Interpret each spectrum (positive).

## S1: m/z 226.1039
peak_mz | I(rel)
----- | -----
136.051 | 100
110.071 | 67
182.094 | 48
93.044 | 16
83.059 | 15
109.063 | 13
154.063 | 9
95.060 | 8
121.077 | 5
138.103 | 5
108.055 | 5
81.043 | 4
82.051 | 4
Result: No formula scored well. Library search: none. Observed at 85 s.

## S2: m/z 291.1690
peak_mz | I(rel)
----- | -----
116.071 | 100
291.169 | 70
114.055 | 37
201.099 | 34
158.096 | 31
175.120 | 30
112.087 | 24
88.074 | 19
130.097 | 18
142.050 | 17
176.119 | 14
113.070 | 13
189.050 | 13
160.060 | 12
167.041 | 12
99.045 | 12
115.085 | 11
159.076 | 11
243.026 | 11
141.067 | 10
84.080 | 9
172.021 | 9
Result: Small ions: 142.050 C6H8NO3+, 116.071 C5H10NO2+, 114.055 C5H8NO2+, 112.087 C5H10N3+, 99.045 C5H7O2+. No formula scored well. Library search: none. Observed at 145 s.

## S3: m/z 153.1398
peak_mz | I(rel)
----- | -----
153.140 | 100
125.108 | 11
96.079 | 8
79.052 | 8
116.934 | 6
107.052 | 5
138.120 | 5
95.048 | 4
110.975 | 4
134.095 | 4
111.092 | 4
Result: Tentative composition C9H17N2+. Observed at 148 s.

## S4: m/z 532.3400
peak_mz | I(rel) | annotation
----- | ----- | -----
276.088 | 100 | C14H14NO5+
156.078 | 28 | C6H10N3O2+
277.090 | 19 | 
110.071 | 15 | C5H8N3+
532.334 | 11 | 
515.331 | 5 | 
Result: Tentative composition C29H46N3O6+. This scan alone may not settle the call. Confidence 0.82. Observed at 183 s.

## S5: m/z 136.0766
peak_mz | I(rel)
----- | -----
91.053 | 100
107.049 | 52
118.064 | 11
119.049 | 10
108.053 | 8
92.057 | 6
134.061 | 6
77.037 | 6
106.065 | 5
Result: The ion is C8H10NO+. This scan alone may not settle the call. Observed at 185 s.

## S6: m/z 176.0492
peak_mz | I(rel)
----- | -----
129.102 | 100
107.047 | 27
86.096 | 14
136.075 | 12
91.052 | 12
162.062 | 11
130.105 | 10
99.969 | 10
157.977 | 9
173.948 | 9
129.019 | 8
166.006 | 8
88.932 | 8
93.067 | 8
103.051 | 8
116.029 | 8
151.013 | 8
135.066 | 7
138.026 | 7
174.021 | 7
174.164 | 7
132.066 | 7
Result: Small ions: 103.051 C3H7N2O2+. No formula scored well. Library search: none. Observed at 186 s.

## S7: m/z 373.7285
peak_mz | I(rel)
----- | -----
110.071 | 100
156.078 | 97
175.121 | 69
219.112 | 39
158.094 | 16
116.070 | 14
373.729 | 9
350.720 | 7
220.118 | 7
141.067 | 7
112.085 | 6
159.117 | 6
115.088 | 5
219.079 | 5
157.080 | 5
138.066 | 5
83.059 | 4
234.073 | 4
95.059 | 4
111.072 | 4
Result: Small ions: 159.117 C12H15+, 116.070 C5H10NO2+, 115.088 C5H11N2O+. No formula scored well. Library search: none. Observed at 191 s.

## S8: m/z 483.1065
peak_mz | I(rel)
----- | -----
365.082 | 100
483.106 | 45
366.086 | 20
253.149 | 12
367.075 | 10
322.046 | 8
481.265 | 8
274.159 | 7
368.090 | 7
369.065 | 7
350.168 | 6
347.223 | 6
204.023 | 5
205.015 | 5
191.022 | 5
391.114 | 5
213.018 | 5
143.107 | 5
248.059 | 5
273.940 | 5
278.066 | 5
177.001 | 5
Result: Tentative formulas, best first: C20H23N2O10S+ (score 0.09, explains 83%). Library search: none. Observed at 192 s.

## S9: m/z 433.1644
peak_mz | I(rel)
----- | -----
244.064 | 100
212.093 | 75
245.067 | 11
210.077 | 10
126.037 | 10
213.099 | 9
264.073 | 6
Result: Tentative formulas, best first: C18H29N2O8S+ (score 0.12, explains 83%). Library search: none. Observed at 196 s.

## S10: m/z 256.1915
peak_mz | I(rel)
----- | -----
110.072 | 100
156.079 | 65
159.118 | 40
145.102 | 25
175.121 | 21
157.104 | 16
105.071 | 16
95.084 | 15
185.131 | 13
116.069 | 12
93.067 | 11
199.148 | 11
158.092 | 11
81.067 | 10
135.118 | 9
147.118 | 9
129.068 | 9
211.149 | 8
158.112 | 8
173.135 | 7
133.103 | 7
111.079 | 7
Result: Tentative composition C14H26NO3+. Observed at 208 s.

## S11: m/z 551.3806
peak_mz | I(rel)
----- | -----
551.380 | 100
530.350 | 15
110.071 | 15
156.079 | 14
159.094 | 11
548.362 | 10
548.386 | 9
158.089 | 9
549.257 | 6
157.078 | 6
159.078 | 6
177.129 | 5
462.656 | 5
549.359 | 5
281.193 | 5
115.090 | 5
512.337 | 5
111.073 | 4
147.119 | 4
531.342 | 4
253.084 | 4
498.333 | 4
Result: Small ions: 147.119 C11H15+, 110.071 C5H8N3+. Tentative formulas, best first: C29H51N4O6+ (score 0.13, explains 57%). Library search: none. Observed at 213 s.

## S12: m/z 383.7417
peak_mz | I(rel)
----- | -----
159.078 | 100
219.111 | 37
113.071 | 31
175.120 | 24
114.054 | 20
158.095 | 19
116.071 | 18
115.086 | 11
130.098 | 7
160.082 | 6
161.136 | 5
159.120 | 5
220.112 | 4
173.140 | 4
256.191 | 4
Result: Small ions: 130.098 C5H12N3O+, 116.071 C5H10NO2+, 115.086 C5H11N2O+, 113.071 C5H9N2O+. No formula scored well. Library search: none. Observed at 213 s.

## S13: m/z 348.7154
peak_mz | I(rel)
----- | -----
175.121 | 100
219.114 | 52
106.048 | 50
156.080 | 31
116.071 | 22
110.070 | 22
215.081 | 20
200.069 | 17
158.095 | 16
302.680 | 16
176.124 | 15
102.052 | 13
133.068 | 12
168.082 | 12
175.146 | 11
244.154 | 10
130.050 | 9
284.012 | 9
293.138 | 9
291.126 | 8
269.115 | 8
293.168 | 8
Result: Small ions: 130.050 C5H8NO3+, 116.071 C5H10NO2+. No formula scored well. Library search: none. Observed at 213 s.

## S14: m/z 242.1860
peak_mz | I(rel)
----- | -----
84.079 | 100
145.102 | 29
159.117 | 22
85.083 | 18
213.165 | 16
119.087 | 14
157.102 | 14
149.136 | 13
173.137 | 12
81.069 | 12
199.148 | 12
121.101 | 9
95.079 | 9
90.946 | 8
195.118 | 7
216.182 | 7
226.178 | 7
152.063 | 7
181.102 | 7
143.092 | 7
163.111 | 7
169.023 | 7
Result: Small ions: 121.101 C9H13+. No formula scored well. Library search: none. Observed at 217 s.

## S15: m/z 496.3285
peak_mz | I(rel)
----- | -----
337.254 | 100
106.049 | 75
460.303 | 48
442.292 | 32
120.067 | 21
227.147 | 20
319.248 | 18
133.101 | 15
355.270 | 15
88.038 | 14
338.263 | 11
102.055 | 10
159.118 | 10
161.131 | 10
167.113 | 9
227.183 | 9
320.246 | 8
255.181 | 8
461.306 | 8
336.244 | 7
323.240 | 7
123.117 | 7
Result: C27H46NO7+; most likely C27H45NO7 as [M+H]+. No structure assigned. Observed at 219 s.

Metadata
MS platform: maXis
Study design: Synthetic mixtures of conjugated bile acids were made by coupling bile acids with amino acids and analysed by LC-MS/MS to build reference spectra. These standards support reverse metabolomics searches of public data. There are no biological groups to compare.
Run type: standard
Material: synthetic conjugated bile acid mixture (bile acids CA, CDCA, DCA, HDCA, UDCA, muricholic acids with amino acids)
Method: maXis Q-ToF LC-MS/MS
Data set: Synthetic Conjugated Bile Acid Mixtures qtof
Tags: bile acids, synthesis, standards
